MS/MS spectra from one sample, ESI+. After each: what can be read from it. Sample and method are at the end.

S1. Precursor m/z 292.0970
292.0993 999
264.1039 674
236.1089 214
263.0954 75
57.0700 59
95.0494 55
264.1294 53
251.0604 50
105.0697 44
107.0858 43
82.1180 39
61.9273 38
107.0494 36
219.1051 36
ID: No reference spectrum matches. Formula: undetermined. Small ions: 107.0858 C8H11+, 107.0494 C7H7O+, 105.0697 C8H9+, 95.0494 C6H7O+, 57.0700 C4H9+. tR 10.8 min.

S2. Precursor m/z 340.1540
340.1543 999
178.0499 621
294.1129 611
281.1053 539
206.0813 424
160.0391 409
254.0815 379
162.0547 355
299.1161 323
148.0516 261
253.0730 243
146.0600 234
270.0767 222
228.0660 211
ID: Likely formula C20H21NO4 ([M+H]+, ion C20H22NO4+). (p = 0.78). tR 10.0 min.
Peak formulas, by exact mass: 340.1543 C20H22NO4+ (precursor) | 254.0815 C15H12NO3+ (loss of C5H10O) | 253.0730 C15H11NO3+• | 206.0813 C11H12NO3+ (loss of C9H10O) | 178.0499 C9H8NO3+ (loss of C11H14O) | 162.0547 C9H8NO2+ (loss of C11H14O2) | 160.0391 C9H6NO2+ (loss of C11H16O2) | 148.0516 C9H8O2+• | 146.0600 C9H8NO+ (loss of C11H14O3)

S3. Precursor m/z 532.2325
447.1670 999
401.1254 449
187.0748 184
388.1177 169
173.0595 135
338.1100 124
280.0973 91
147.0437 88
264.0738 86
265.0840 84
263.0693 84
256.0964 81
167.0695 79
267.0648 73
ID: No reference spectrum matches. Formula candidates: C23H38N3O9S+ 0.31. tR 10.6 min.

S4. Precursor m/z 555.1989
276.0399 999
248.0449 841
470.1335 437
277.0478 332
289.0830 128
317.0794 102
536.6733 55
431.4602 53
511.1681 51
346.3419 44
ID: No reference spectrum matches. Formula: undetermined. tR 10.7 min.

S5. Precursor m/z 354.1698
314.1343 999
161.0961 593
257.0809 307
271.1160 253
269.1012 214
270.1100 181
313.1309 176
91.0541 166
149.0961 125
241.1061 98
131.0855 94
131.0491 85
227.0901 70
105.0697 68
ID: The ion is C21H24NO4+. tR 10.9 min.

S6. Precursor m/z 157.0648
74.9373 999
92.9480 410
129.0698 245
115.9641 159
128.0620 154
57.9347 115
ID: Ion formula probably C11H9O+. Possibly formed in the source. Much of the strong signal is not assigned to this ion. tR 10.5 min.

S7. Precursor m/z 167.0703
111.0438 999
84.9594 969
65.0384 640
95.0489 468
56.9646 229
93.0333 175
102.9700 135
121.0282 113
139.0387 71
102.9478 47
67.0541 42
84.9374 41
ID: Likely formula C9H10O3 ([M+H]+, ion C9H11O3+). (p = 0.80). tR 10.4 min.
Peak formulas, by exact mass: 139.0387 C7H7O3+ (loss of C2H4) | 121.0282 C7H5O2+ (loss of C2H6O) | 111.0438 C6H7O2+ (loss of C3H4O) | 95.0489 C6H7O+ (loss of C3H4O2) | 93.0333 C6H5O+ (loss of C3H6O2) | 67.0541 C5H7+ (loss of C4H4O3) | 65.0384 C5H5+ (loss of C4H6O3)
Structure candidates for C9H10O3 [M+H]+, most likely first: 3-Ethoxy-4-hydroxybenzaldehyde, CCOc1cc(C=O)ccc1O (0.11) | something else (0.89)

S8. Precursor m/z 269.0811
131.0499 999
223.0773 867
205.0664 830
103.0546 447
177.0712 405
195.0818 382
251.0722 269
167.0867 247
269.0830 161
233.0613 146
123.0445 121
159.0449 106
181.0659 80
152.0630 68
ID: Ion formula probably C16H13O4+. tR 10.5 min.

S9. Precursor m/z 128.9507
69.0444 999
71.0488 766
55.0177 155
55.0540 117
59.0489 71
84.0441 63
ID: Ion formula probably C2H3Cl2O2+. The call may need more than this one scan. Much of the strong signal is not assigned to this ion. tR 10.1 min.

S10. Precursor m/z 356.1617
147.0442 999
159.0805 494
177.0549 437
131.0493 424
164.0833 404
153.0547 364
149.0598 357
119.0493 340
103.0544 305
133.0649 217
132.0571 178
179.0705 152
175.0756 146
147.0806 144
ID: Probably not a sample metabolite as such: calcium adduct ion, CaC15H28N2O5+. (p = 0.60). tR 10.5 min.

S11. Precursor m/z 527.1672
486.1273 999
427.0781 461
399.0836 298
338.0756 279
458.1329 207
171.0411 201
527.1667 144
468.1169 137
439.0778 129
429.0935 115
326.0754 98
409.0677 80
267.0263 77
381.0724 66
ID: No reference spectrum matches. Formula candidates: C29H28NaO8+ 0.28. tR 10.0 min.

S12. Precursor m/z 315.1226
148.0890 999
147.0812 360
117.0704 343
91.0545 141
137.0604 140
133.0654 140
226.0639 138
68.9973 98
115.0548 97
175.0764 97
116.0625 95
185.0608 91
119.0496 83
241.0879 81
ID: Ion formula probably C18H19O5+. Another ion of the same compound would help confirm this. tR 10.2 min.

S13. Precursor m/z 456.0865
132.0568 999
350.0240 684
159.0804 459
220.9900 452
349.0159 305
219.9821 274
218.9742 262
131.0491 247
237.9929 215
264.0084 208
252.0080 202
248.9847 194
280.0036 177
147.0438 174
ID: Reads as metal adduct ion. (p = 0.60). tR 10.3 min.

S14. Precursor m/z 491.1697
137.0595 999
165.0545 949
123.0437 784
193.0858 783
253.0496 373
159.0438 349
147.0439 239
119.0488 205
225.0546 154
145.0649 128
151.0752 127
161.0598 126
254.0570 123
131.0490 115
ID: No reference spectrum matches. Formula candidates: C28H27O8+ 0.87. Assuming C28H27O8+: fragments: 253.0496 C15H9O4+, 225.0546 C14H9O3+, 193.0858 C11H13O3+, 165.0545 C9H9O3+, 161.0598 C10H9O2+, 159.0438 C10H7O2+, 151.0752 C9H11O2+, 147.0439 C9H7O2+, 145.0649 C10H9O+, 137.0595 C8H9O2+, 131.0490 C9H7O+, 123.0437 C7H7O2+, 119.0488 C8H7O+. tR 10.2 min.

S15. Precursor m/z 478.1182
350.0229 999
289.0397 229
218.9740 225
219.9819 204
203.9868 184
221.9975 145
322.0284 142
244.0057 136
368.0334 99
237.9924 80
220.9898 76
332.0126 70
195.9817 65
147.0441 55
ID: Reads as metal adduct ion. (p = 0.56). tR 10.5 min.

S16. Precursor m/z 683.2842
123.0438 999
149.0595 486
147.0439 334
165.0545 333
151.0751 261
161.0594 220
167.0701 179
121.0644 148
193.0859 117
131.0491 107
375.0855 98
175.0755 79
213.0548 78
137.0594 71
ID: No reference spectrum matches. Formula candidates: C40H43O10+ 0.53. The first would be C40H42O10 as [M+H]+. Assuming C40H43O10+: fragments: 375.0855 C22H15O6+, 213.0548 C13H9O3+, 193.0859 C11H13O3+, 175.0755 C11H11O2+, 167.0701 C9H11O3+, 165.0545 C9H9O3+, 161.0594 C10H9O2+, 151.0751 C9H11O2+, 149.0595 C9H9O2+, 147.0439 C9H7O2+, 137.0594 C8H9O2+, 131.0491 C9H7O+, 123.0438 C7H7O2+, 121.0644 C8H9O+. tR 11.0 min.

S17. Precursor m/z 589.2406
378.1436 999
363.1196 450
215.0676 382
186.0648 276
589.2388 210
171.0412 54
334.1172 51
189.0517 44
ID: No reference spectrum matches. Formula: undetermined. tR 10.5 min.

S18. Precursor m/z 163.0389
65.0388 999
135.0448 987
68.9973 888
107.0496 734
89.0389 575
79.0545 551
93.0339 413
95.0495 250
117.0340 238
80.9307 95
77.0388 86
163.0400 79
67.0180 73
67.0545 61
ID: Likely formula C9H6O3 ([M+H]+, ion C9H7O3+). (p = 0.75). tR 10.0 min.
Peak formulas, by exact mass: 163.0400 C9H7O3+ (precursor) | 117.0340 C8H5O+ (loss of CH2O2) | 107.0496 C7H7O+ (loss of C2O2) | 93.0339 C6H5O+ (loss of C3H2O2) | 89.0389 C7H5+ (loss of C2H2O3) | 79.0545 C6H7+ (loss of C3O3) | 77.0388 C6H5+ (loss of C3H2O3) | 68.9973 C3HO2+ (loss of C6H6O) | 67.0180 C4H3O+ (loss of C5H4O2) | 65.0388 C5H5+ (loss of C4H2O3)

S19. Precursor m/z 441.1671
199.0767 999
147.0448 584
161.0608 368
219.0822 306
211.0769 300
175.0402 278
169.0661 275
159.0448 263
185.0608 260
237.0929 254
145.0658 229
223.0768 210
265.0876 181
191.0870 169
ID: Ion formula probably C23H30KO6+. Another ion of the same compound would help confirm this. tR 10.6 min.

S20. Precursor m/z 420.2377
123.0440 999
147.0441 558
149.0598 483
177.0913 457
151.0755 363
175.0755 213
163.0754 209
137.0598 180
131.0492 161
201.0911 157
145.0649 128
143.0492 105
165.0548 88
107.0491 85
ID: Likely formula C23H30O6 ([M+NH4]+, ion C23H34NO6+). (p = 0.90). tR 10.6 min.
Peak formulas, by exact mass: 201.0911 C13H13O2+ | 177.0913 C11H13O2+ | 175.0755 C11H11O2+ | 165.0548 C9H9O3+ | 163.0754 C10H11O2+ | 151.0755 C9H11O2+ | 149.0598 C9H9O2+ | 147.0441 C9H7O2+ | 145.0649 C10H9O+ | 143.0492 C10H7O+ | 137.0598 C8H9O2+ | 131.0492 C9H7O+ | 123.0440 C7H7O2+ | 107.0491 C7H7O+

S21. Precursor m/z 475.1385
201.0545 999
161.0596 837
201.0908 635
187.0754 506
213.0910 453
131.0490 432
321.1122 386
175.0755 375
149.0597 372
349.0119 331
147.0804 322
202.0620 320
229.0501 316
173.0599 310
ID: Ion formula probably C27H23O8+. (p = 0.60). tR 10.4 min.
Peak formulas, by exact mass: 321.1122 C20H17O4+ (loss of C7H6O4) | 213.0910 C14H13O2+ | 202.0620 C12H10O3+• | 201.0908 C13H13O2+ | 201.0545 C12H9O3+ | 187.0754 C12H11O2+ | 175.0755 C11H11O2+ | 173.0599 C11H9O2+ | 161.0596 C10H9O2+ | 149.0597 C9H9O2+ | 147.0804 C10H11O+ | 131.0490 C9H7O+

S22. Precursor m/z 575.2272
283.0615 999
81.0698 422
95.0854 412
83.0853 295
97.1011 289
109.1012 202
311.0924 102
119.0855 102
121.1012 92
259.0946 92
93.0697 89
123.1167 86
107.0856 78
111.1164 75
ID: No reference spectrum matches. Formula: undetermined. Small ions: 123.1167 C9H15+, 121.1012 C9H13+, 119.0855 C9H11+, 111.1164 C8H15+, 109.1012 C8H13+, 107.0856 C8H11+, 97.1011 C7H13+, 95.0854 C7H11+, 93.0697 C7H9+, 83.0853 C6H11+, 81.0698 C6H9+. tR 11.1 min.

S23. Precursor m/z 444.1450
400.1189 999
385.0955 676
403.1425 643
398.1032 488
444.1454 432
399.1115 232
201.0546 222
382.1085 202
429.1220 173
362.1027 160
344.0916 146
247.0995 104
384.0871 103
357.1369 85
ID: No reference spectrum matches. Formula candidates: C23H23FNO7+ 0.52. The first would be C23H22FNO7 as [M+H]+. Assuming C23H23FNO7+: fragment formulas: 400.1189 C21H19FNO6+, 398.1032 C21H17FNO6+, 384.0871 C20H15FNO6+, 382.1085 C21H17FNO5+, 362.1027 C18H17FNO6+. Neutral losses: C2H6O to 398.1032. tR 11.0 min.

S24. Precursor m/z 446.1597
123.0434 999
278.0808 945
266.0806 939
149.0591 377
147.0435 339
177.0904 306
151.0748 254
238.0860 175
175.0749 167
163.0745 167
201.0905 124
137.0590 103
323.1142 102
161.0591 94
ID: Likely formula C26H23NO6 ([M+H]+, ion C26H24NO6+). (p = 0.74). tR 10.6 min.
Peak formulas, by exact mass: 323.1142 C19H17NO4+• | 278.0808 C17H12NO3+ (loss of C9H12O3) | 266.0806 C16H12NO3+ (loss of C10H12O3) | 238.0860 C15H12NO2+ | 201.0905 C13H13O2+ | 177.0904 C11H13O2+ | 175.0749 C11H11O2+ | 163.0745 C10H11O2+ | 161.0591 C10H9O2+ | 151.0748 C9H11O2+ | 149.0591 C9H9O2+ | 147.0435 C9H7O2+ | 137.0590 C8H9O2+ | 123.0434 C7H7O2+
Structure candidates for C26H23NO6 [M+H]+, most likely first: COc1ccc(C(=O)C(=Cc2cc(OC)c(OC)cc2OC)c2nc3ccccc3o2)cc1 (0.19) | COc1ccc(C=C(C(=O)c2cc(OC)c(OC)c(OC)c2)c2nc3ccccc3o2)cc1 (0.10) | COc1ccc(C(=O)C(=Cc2cc(OC)c(OC)c(OC)c2)c2nc3ccccc3o2)cc1 (0.06) | something else (0.65)

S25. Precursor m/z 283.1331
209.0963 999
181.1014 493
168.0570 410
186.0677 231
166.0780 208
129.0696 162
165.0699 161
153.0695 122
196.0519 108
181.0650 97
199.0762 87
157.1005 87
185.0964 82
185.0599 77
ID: Likely formula C18H18O3 ([M+H]+, ion C18H19O3+). (p = 0.80). tR 10.9 min.
Peak formulas, by exact mass: 209.0963 C15H13O+ (loss of C3H6O2) | 196.0519 C13H8O2+• | 186.0677 C12H10O2+• | 185.0964 C13H13O+ (loss of C5H6O2) | 185.0599 C12H9O2+ (loss of C6H10O) | 181.1014 C14H13+ (loss of C4H6O3) | 181.0650 C13H9O+ (loss of C5H10O2) | 168.0570 C12H8O+• | 166.0780 C13H10+• | 165.0699 C13H9+ (loss of C5H10O3) | 157.1005 C12H13+ (loss of C6H6O3) | 153.0695 C12H9+ (loss of C6H10O3) | 129.0696 C10H9+ (loss of C8H10O3)

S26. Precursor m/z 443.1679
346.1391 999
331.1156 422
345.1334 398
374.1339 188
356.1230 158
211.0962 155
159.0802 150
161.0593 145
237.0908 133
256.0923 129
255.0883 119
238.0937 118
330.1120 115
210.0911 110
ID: Ion formula probably C22H28NaO8+. tR 10.0 min.

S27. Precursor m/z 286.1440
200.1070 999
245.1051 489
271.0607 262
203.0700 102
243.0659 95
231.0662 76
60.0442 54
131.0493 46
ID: Likely formula C17H19NO3 ([M+H]+, ion C17H20NO3+). (p = 0.87). tR 10.2 min.
Peak formulas, by exact mass: 203.0700 C12H11O3+ (loss of C5H9N) | 200.1070 C13H14NO+ (loss of C4H6O2) | 131.0493 C9H7O+ (loss of C8H13NO2) | 60.0442 C2H6NO+

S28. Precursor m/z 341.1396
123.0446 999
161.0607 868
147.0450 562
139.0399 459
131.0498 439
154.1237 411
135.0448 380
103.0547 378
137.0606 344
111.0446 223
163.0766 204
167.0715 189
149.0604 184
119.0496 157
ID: Ion formula probably C20H21O5+. This scan alone may not settle the call. tR 11.0 min.

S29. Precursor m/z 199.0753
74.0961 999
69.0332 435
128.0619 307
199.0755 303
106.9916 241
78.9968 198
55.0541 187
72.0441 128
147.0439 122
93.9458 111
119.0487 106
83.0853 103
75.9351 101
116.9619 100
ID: Ion formula probably C13H11O2+. The call may need more than this one scan. Much of the strong signal is not assigned to this ion. tR 10.9 min.

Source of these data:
Source: Piper
Instrument: Orbitrap ID-X
Preparation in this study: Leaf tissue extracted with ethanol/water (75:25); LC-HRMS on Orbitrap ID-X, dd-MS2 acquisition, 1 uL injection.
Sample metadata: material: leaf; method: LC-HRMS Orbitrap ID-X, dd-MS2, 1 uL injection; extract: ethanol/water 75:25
Dataset: Piper Plants LC-HRMS Screening
MassIVE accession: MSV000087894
